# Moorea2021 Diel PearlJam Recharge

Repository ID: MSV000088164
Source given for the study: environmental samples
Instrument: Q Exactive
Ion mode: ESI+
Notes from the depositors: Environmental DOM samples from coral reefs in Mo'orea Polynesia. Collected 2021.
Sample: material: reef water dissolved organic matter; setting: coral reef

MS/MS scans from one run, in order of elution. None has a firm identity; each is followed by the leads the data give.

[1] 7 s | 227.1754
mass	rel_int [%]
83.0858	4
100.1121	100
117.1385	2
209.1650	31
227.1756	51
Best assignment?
Neutral losses: H2O to 209.1650. Tentatively 1,8-diazacyclotetradecane-2,7-dione, O=C1CCCCC(=O)NCCCCCCN1 (C12H22N2O2, [M+H]+). Estimated probability 0.65.
Chance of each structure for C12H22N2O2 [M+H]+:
- 1,8-diazacyclotetradecane-2,7-dione, O=C1CCCCC(=O)NCCCCCCN1: 65%
- not listed: 35%

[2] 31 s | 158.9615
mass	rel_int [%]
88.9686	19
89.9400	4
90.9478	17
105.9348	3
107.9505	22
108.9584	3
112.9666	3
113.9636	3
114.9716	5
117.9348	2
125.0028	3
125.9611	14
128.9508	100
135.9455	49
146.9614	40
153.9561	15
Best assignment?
Likely inorganic or metal-containing ion. Estimated probability 0.80.

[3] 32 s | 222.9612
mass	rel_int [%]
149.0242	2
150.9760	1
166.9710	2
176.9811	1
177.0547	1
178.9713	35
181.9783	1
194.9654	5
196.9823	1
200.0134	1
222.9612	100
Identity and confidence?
Likely inorganic or metal-containing ion. Estimated probability 0.80.

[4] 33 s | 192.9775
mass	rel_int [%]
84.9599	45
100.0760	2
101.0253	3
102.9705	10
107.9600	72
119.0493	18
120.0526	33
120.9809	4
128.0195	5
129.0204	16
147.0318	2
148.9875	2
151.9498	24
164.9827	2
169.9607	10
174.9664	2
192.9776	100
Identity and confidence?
Reads as calcium adduct ion (CaC3H4N3O3Na+). Estimated probability 0.76.

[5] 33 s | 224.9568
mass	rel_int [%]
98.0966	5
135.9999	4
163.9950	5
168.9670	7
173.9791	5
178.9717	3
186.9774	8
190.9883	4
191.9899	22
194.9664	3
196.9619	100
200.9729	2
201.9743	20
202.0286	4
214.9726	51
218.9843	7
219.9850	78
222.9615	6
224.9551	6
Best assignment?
Likely inorganic or metal-containing ion. Estimated probability 0.80.

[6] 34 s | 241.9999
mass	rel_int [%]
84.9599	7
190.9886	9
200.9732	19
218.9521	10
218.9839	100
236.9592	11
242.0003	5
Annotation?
Likely inorganic or metal-containing ion. Estimated probability 0.80.

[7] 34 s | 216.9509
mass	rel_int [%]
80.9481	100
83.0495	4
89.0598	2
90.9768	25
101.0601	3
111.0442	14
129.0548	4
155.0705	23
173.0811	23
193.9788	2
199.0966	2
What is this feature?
Likely inorganic or metal-containing ion. Estimated probability 0.80.

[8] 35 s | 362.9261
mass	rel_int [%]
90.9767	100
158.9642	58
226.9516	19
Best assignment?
Likely inorganic or metal-containing ion. Estimated probability 0.80.

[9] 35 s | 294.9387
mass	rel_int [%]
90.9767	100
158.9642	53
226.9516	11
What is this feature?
Likely inorganic or metal-containing ion. Estimated probability 0.80.

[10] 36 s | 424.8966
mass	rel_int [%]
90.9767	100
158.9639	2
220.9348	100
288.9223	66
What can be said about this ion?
Likely inorganic or metal-containing ion. This scan alone may not settle the call. Estimated probability 0.77.

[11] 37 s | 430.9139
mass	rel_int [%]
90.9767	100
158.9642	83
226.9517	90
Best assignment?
Reads as salt cluster ion (C6H6O12Na7+). Estimated probability 0.84.

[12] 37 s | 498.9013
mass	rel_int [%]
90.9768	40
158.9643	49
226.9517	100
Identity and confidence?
Reads as salt cluster ion (C7H3O10F6Na6+). Estimated probability 0.96.

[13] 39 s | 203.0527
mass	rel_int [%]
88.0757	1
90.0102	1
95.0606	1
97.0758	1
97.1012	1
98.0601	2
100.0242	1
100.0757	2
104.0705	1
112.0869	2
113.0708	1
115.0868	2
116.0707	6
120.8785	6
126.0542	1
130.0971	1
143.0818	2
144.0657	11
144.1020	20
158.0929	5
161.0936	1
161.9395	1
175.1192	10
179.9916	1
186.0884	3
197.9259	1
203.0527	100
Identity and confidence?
Ion formula probably C6H12NaO6+. This scan alone may not settle the call.

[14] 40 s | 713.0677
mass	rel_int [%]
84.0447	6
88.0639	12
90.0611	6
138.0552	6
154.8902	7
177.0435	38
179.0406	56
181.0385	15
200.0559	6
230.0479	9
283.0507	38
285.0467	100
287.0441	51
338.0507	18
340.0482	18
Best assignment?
Small ions: 138.0552 C7H8NO2+, 84.0447 C4H6NO+. No confident formula. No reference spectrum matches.

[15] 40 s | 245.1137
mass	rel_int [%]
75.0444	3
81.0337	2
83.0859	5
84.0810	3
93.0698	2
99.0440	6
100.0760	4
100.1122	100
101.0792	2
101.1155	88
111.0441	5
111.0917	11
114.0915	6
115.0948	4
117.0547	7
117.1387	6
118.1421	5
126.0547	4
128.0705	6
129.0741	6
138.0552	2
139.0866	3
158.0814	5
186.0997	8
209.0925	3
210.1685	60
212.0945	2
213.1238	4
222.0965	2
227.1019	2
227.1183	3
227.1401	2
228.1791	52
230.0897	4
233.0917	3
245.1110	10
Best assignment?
Ion formula probably C10H17N2O5+. This scan alone may not settle the call.
